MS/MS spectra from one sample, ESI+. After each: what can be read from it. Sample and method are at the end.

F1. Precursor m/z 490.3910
S (40-100%)	100.1119 [C6H14N+] 490.3888 [precursor]
W (0-10%)	83.0855 [C6H11+] 179.1112 391.2822 [C24H39O4+] 455.3339 472.4267
What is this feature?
Ion C30H52NO4+, likely [M+H]+ of C30H51NO4; structure open. RT 3.5 min.

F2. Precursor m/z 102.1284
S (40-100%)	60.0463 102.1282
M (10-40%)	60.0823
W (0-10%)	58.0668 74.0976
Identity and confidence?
Best ion formula, uncertain: C6H16N+. RT 3.8 min.

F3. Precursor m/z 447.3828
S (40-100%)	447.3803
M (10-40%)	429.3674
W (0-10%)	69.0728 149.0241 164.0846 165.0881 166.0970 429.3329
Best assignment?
Ion formula C29H51O3+; adduct and structure open. This scan alone may not settle the call. RT 3.7 min.

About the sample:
Organism or sample type: Homo sapiens
Study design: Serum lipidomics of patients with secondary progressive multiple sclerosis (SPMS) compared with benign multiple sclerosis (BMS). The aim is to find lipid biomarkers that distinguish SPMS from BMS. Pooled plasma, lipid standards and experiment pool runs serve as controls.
Preparation in this study: Serum lipid extraction.
Sample: clinical group: secondary progressive multiple sclerosis; method: LC-QTOF positive mode; material: serum
Project: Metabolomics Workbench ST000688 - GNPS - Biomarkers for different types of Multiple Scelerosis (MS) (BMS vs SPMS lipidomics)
